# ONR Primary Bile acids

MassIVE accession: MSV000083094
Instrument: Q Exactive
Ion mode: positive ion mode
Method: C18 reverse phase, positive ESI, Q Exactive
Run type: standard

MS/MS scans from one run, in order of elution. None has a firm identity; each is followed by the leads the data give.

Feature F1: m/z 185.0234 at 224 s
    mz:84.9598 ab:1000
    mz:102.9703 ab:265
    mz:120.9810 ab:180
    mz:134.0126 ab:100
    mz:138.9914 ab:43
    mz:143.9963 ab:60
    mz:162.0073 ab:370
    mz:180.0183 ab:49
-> Reads as calcium adduct ion (CaC5H9N2O3+).

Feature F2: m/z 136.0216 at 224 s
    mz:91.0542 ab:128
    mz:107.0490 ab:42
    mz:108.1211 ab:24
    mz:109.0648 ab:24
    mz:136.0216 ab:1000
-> Best ion formula, uncertain: C7H6NS+.

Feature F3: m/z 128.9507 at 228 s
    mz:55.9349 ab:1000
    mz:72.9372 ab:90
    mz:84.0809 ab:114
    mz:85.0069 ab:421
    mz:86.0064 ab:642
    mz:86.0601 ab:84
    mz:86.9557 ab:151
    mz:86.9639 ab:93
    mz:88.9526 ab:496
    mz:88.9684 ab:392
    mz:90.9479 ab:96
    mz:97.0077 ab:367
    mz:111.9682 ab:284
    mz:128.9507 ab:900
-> Reads as inorganic or metal-containing ion.

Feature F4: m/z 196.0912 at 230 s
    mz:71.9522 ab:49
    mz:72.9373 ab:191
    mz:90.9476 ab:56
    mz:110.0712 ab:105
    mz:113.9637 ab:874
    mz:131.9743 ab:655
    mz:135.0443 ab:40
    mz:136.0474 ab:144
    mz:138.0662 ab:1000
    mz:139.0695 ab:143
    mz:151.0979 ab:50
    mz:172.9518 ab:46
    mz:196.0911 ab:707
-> Reads as iron adduct ion (FeC10H20+).

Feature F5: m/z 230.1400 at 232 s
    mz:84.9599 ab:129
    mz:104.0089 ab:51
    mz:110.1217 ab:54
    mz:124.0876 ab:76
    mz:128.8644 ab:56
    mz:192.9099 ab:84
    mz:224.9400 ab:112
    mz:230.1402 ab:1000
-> Reads as inorganic or metal-containing ion. A better scan would help confirm this.

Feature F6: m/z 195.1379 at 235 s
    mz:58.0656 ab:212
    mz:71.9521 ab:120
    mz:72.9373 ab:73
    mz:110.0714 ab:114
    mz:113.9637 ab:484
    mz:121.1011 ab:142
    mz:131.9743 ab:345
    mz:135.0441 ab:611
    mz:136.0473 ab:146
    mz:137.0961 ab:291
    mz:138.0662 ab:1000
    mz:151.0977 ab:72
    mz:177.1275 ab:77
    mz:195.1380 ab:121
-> C12H19O2+; most likely C12H18O2 as [M+H]+. No structure assigned.

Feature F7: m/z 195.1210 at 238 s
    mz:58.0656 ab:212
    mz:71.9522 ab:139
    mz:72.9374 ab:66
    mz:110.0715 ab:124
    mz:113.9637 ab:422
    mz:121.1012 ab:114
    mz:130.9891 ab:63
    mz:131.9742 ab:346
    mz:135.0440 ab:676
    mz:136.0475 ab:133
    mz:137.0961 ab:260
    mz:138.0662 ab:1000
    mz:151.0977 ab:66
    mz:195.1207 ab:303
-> The ion is C11H16NO2+. The selected precursor is its M+1 isotope peak.

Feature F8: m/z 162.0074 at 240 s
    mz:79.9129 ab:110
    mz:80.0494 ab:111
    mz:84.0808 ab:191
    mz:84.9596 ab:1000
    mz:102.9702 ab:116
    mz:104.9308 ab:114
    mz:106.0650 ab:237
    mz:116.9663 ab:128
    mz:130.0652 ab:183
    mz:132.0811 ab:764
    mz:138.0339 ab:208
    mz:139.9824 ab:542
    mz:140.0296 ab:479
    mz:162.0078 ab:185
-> No confident match or formula.

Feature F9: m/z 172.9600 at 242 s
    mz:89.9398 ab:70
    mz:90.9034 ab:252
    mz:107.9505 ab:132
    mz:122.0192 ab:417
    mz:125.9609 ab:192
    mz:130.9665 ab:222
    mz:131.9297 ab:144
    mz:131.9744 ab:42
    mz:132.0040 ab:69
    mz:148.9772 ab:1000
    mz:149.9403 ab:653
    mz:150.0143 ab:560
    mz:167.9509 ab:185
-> Reads as inorganic or metal-containing ion.

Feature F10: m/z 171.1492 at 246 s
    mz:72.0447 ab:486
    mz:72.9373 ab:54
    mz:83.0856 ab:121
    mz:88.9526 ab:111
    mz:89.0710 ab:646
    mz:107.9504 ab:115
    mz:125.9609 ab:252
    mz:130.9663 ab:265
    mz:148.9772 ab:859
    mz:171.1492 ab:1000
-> Best ion formula, uncertain: C9H19N2O+.

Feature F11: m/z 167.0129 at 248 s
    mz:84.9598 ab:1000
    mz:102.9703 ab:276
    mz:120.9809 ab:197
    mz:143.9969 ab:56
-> Reads as inorganic or metal-containing ion.

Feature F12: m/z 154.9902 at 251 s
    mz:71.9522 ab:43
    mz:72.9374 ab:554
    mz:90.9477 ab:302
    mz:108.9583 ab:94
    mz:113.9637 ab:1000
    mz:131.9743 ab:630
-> Reads as inorganic or metal-containing ion.

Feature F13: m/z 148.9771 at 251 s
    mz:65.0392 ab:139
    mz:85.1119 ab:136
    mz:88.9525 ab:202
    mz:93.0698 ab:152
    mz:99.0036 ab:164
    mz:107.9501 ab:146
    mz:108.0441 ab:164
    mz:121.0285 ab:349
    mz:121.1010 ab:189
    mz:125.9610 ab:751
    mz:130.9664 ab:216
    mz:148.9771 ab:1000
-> Reads as inorganic or metal-containing ion.

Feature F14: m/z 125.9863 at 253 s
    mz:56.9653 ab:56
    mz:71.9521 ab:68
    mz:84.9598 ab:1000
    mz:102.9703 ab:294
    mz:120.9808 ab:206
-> Reads as calcium adduct ion (CaC3H4NO2+).

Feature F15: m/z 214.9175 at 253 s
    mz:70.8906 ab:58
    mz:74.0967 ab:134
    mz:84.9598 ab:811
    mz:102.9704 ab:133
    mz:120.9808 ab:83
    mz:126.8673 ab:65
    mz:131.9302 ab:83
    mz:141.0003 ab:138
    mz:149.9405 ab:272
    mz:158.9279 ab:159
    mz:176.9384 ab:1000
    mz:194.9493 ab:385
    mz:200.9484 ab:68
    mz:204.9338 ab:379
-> Reads as inorganic or metal-containing ion.

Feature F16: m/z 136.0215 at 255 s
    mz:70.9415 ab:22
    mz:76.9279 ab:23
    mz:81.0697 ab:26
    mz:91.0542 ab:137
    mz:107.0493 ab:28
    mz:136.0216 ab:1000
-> Best ion formula, uncertain: C7H6NS+.

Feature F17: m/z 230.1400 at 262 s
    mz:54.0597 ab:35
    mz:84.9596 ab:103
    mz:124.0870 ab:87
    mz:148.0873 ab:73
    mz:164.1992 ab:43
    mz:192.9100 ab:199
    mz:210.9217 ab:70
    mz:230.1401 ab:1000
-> Reads as inorganic or metal-containing ion. A better scan would help confirm this.

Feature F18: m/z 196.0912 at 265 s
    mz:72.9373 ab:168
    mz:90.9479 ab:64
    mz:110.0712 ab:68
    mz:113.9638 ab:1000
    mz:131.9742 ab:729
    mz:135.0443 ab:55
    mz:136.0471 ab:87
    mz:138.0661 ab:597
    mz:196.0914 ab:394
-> Reads as iron adduct ion (FeC10H20+).

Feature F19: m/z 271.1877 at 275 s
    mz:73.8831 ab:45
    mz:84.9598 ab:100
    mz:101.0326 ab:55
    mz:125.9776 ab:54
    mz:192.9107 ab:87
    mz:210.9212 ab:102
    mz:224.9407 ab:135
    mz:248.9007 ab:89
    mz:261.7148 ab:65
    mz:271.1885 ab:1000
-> Reads as inorganic or metal-containing ion. A better scan would help confirm this.

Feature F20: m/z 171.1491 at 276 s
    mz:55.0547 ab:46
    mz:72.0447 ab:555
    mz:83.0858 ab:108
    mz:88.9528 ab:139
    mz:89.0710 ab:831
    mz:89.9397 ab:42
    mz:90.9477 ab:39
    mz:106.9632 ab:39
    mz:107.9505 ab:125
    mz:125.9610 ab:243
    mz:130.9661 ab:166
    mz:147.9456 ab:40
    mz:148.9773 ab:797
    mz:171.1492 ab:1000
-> [M+H]+ of C9H18N2O; best candidate, uncertain: 3-Cyclohexyl-1,1-dimethylurea, CN(C)C(=O)NC1CCCCC1.
Candidates for C9H18N2O [M+H]+, with the chance of each: 3-Cyclohexyl-1,1-dimethylurea, CN(C)C(=O)NC1CCCCC1, p=59%; other, p=41%
Annotated peaks: 55.0547: C4H7+; 72.0447: C3H6NO+; 83.0858: C6H11+; 89.0710: C3H9N2O+; 171.1492: C9H19N2O+ (precursor)

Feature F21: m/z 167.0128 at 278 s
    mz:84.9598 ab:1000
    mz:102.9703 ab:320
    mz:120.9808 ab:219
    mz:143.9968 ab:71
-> Reads as inorganic or metal-containing ion.

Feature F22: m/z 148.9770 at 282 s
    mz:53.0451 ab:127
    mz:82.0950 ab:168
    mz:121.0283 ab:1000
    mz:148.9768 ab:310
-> Reads as inorganic or metal-containing ion. A better scan would help confirm this.

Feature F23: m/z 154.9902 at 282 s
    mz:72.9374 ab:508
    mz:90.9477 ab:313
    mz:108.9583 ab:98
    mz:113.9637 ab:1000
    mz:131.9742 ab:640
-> Reads as inorganic or metal-containing ion.

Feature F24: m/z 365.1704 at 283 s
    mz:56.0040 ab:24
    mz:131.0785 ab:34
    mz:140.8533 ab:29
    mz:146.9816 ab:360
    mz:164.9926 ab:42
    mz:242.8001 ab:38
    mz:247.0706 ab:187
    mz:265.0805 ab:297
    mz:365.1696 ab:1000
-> [M+Na]+ of C14H31O7P, probably bis(2-butoxyethyl) 2-hydroxyethyl phosphate, CCCCOCCOP(=O)(OCCO)OCCOCCCC. Likely class: Organic phosphoric acids and derivatives.
Candidates for C14H31O7P [M+Na]+, with the chance of each: bis(2-butoxyethyl) 2-hydroxyethyl phosphate, CCCCOCCOP(=O)(OCCO)OCCOCCCC, p=73%; other, p=27%
Annotated peaks: 146.9816: C2H5NaO4P+; 164.9926: C2H7NaO5P+; 247.0706: C8H17NaO5P+; 265.0805: C8H19NaO6P+; 365.1696: C14H31NaO7P+ (precursor)

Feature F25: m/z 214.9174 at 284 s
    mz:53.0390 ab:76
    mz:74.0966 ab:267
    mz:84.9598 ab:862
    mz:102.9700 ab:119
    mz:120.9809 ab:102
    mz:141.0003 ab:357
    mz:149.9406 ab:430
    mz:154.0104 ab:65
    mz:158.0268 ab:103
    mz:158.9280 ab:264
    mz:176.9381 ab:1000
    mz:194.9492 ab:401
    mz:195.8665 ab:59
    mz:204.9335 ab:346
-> Reads as inorganic or metal-containing ion.

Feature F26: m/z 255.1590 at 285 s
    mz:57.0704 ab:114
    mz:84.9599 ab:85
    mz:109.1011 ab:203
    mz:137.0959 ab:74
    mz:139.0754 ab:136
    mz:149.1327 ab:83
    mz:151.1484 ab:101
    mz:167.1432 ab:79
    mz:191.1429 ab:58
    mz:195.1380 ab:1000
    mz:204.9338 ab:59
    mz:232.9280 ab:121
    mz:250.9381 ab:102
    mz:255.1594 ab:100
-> C14H23O4+; most likely C14H22O4 as [M+H]+. No structure assigned.
Annotated peaks: 57.0704: C4H9+; 109.1011: C8H13+; 137.0959: C9H13O+; 139.0754: C8H11O2+; 149.1327: C11H17+; 151.1484: C11H19+; 167.1432: C11H19O+; 191.1429: C13H19O+; 195.1380: C12H19O2+; 255.1594: C14H23O4+ (precursor)

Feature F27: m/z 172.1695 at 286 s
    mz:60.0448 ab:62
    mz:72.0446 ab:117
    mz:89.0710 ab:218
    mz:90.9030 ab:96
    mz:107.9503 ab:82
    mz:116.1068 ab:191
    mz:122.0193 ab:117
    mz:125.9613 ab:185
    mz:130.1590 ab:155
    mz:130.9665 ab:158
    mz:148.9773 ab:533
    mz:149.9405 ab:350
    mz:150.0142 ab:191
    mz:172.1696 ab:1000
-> C10H22NO+; most likely C10H21NO as [M+H]+. No structure assigned. Some main peaks are unassigned, so the spectrum may be mixed.

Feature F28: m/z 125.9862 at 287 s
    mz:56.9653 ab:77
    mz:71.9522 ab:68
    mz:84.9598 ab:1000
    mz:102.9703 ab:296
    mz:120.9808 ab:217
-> Reads as calcium adduct ion (CaC3H4NO2+).

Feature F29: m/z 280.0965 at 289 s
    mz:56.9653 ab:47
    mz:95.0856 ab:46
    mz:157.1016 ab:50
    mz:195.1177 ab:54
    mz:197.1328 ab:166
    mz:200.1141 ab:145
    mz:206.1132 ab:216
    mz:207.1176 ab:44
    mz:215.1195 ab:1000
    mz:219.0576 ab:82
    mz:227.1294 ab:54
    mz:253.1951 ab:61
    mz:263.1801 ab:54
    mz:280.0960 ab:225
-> Best ion formula, uncertain: C18H16OP+. The selected precursor is its M+1 isotope peak.
